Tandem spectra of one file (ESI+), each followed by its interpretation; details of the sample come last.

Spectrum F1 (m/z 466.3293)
239.1493 2 / 294.3156 29 "C20H40N+" / 312.3248 10 / 392.2876 2 / 392.2959 1 / 413.3296 1 / 423.2950 2 / 431.3261 3 / 448.3144 12 / 449.3854 3 / 466.3294 100 "C23H49NO6P+ precursor"
Annotation: Tentative composition C23H49NO6P+. The call may need more than this one scan. Estimated probability 0.71. tR 3.0 min.

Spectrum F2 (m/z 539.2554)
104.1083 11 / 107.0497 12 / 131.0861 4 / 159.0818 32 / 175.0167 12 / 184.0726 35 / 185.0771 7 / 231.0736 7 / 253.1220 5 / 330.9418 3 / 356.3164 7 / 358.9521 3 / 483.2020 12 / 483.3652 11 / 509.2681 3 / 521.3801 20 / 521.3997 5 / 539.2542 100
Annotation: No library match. No formula scored well. By mass alone: 131.0861 C10H11+, 107.0497 C7H7O+. tR 3.0 min.

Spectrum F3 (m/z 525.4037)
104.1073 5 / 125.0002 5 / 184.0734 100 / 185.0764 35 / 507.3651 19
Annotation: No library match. Candidate ion formulas, none certain: C26H58N2O6P+ 0.11. tR 2.3 min.

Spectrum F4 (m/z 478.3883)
59.0571 4 / 88.0797 3 / 88.1129 100 "C5H14N+" / 401.2314 20 / 443.3610 34 / 478.3906 81 "C29H52NO4+ precursor"
Annotation: Tentative composition C29H52NO4+. Estimated probability 0.71. tR 3.0 min.

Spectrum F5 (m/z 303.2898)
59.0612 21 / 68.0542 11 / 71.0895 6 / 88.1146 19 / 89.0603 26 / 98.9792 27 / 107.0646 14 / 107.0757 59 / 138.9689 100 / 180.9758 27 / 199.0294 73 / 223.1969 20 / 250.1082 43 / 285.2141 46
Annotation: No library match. No formula scored well. By mass alone: 89.0603 C4H9O2+, 59.0612 C2H7N2+. Commonly read as 89.0603 (polyethylene glycol unit), though other structures fit. tR 2.9 min.

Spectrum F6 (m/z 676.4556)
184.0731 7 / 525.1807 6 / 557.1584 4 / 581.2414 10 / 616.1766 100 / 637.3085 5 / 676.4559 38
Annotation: Tentative composition C35H67NO9P+. A better scan would help confirm this. Much of the strong signal is not assigned to this ion. tR 2.6 min.

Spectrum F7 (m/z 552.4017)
104.1072 5 "C5H14NO+" / 184.0733 29 "C5H15NO4P+" / 478.3308 10 "C24H49NO6P+ (loss of C4H10O)" / 496.3398 100 "C24H51NO7P+ (loss of C4H8)" / 552.4018 98 "C28H59NO7P+ precursor"
Annotation: Ion C28H59NO7P+, likely [M+H]+ of C28H58NO7P; structure open. Likely class: Glycerophospholipids. Estimated probability 0.84. tR 2.3 min.
Ranked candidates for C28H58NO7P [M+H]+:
  CCCCCCCCCCCCCCCC(=O)OCC(COP(=O)([O-])OCC[N+](C)(C)C)OC(C)(C)C (in silico): 12%
  CC(C)CCCCCCCCCCCCCC(C)CC(=O)OCC(O)COP(=O)([O-])OCC[N+](C)(C)C: 8%
  CCCCCCCCCCCCCCCCCCCC(=O)OCC(CO)OP(=O)([O-])OCC[N+](C)(C)C: 4%
  other: 76%

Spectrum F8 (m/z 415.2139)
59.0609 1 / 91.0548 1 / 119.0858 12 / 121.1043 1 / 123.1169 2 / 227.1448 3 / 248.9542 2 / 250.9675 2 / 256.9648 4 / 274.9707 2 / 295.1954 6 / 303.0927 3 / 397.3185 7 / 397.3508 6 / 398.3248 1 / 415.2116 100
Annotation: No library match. No formula scored well. By mass alone: 123.1169 C9H15+, 119.0858 C9H11+, 91.0548 C7H7+, 59.0609 C2H7N2+. tR 3.0 min.

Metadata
Source: Rattus norvegicus
Study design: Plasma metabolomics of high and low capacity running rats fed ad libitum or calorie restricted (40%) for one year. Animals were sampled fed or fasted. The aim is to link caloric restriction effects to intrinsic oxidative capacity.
Time: 52 weeks of diet
Method: reversed phase LC-QTOF
Genotype: low capacity runner
Treatment: caloric restriction 40%
Material: plasma
Feeding state: Fast
Data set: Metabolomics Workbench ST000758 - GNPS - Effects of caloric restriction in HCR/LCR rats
Keywords: Metabolomics Workbench, ST000758, MS analysis
